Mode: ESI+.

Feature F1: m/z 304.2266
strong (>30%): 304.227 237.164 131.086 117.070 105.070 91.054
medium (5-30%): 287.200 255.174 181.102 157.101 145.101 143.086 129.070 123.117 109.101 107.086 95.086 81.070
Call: Small ions: 157.101 C12H13+, 145.101 C11H13+, 143.086 C11H11+, 131.086 C10H11+, 129.070 C10H9+, 123.117 C9H15+, 117.070 C9H9+, 109.101 C8H13+, 107.086 C8H11+, 105.070 C8H9+, 95.086 C7H11+, 91.054 C7H7+, 81.070 C6H9+. RT = 8.1 min

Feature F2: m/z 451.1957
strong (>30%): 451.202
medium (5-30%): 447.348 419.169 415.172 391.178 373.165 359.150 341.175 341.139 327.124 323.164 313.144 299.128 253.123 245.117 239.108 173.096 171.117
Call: Small ions: 171.117 C13H15+. RT = 8.5 min

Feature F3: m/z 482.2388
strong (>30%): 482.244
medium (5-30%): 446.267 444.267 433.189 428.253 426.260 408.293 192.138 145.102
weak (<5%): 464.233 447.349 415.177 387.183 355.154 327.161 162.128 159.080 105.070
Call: Small ions: 162.128 C11H16N+, 145.102 C11H13+, 105.070 C8H9+. RT = 9.0 min

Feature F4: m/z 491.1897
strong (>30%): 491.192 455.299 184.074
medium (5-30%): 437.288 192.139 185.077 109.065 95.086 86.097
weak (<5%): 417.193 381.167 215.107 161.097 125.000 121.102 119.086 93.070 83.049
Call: Small ions: 109.065 C7H9O+, 95.086 C7H11+, 86.097 C5H12N+. RT = 9.0 min

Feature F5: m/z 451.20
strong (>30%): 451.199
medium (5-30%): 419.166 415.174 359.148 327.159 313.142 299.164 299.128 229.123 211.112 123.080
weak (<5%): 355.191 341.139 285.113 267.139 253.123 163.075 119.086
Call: Small ions: 123.080 C8H11O+, 119.086 C9H11+. RT = 9.0 min

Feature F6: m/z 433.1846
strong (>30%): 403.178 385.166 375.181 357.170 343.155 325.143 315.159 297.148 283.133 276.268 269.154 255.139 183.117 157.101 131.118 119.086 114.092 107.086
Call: Small ions: 157.101 C12H13+, 131.118 C6H15N2O+, 119.086 C9H11+, 114.092 C6H12NO+, 107.086 C8H11+. RT = 9.1 min

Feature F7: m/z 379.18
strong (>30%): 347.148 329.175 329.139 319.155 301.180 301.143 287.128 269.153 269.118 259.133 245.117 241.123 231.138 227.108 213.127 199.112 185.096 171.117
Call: Likely calcium adduct ion: CaC16H34NO4Cl+. Estimated probability 0.54. RT = 9.1 min

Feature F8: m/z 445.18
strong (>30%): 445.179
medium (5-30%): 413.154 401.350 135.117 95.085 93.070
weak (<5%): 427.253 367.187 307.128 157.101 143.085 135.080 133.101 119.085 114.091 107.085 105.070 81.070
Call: Small ions: 135.117 C10H15+, 107.085 C8H11+, 105.070 C8H9+, 95.085 C7H11+, 93.070 C7H9+, 81.070 C6H9+. RT = 9.3 min

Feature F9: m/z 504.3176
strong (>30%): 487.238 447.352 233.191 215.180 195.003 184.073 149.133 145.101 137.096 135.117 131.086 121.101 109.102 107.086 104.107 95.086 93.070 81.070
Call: Small ions: 149.133 C11H17+, 145.101 C11H13+, 137.096 C9H13O+, 135.117 C10H15+, 131.086 C10H11+, 121.101 C9H13+, 109.102 C8H13+, 107.086 C8H11+, 104.107 C5H14NO+, 95.086 C7H11+, 93.070 C7H9+, 81.070 C6H9+. RT = 9.5 min

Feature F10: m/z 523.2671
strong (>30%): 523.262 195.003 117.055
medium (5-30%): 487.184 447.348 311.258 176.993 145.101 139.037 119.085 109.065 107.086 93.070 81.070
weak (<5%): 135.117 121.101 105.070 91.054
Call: Small ions: 145.101 C11H13+, 121.101 C9H13+, 119.085 C9H11+, 117.055 C5H9O3+, 109.065 C7H9O+, 107.086 C8H11+, 93.070 C7H9+, 81.070 C6H9+. RT = 9.8 min

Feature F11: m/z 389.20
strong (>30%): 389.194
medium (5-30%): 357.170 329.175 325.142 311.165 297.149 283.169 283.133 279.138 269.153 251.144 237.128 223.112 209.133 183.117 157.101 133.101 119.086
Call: Small ions: 157.101 C12H13+, 133.101 C10H13+, 119.086 C9H11+. RT = 10.0 min

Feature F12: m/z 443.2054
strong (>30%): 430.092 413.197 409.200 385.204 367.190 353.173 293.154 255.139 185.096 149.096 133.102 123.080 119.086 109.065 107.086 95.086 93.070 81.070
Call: Small ions: 149.096 C10H13O+, 133.102 C10H13+, 123.080 C8H11O+, 119.086 C9H11+, 109.065 C7H9O+, 107.086 C8H11+, 95.086 C7H11+, 93.070 C7H9+, 81.070 C6H9+. RT = 10.1 min

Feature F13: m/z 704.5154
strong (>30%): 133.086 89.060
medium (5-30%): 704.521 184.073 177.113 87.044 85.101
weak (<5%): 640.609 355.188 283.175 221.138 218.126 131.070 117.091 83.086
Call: Small ions: 133.086 C6H13O3+, 89.060 C4H9O2+, 87.044 C4H7O2+, 85.101 C6H13+. RT = 10.2 min

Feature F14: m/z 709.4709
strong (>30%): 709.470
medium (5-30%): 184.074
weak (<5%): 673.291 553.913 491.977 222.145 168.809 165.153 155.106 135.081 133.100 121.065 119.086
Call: Small ions: 135.081 C9H11O+, 121.065 C8H9O+, 119.086 C9H11+. RT = 10.2 min

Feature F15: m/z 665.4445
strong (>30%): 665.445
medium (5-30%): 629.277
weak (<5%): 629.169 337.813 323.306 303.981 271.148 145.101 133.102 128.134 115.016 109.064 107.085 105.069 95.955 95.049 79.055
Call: Small ions: 133.102 C10H13+, 107.085 C8H11+, 105.069 C8H9+, 95.049 C6H7O+, 79.055 C6H7+. RT = 10.3 min

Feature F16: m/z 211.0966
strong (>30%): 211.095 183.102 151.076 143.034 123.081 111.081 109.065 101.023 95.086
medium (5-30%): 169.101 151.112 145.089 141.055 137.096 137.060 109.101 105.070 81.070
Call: Small ions: 151.112 C10H15O+, 141.055 C7H9O3+, 137.096 C9H13O+, 123.081 C8H11O+, 111.081 C7H11O+, 109.101 C8H13+, 109.065 C7H9O+, 105.070 C8H9+, 101.023 C4H5O3+, 95.086 C7H11+, 81.070 C6H9+. RT = 10.4 min

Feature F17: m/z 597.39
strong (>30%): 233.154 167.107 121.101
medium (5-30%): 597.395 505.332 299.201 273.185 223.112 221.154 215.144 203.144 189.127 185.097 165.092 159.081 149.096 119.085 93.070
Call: Small ions: 165.092 C10H13O2+, 149.096 C10H13O+, 121.101 C9H13+, 119.085 C9H11+, 93.070 C7H9+. RT = 10.5 min

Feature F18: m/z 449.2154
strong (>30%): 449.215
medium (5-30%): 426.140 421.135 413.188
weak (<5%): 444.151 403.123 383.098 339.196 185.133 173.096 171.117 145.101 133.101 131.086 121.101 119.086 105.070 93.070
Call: Small ions: 171.117 C13H15+, 145.101 C11H13+, 133.101 C10H13+, 131.086 C10H11+, 121.101 C9H13+, 119.086 C9H11+, 105.070 C8H9+, 93.070 C7H9+. RT = 10.5 min

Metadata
Source given for the study: environmental samples
Instrument: Q Exactive
Method: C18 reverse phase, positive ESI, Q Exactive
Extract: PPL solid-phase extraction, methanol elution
Material: seawater dissolved organic matter
Study: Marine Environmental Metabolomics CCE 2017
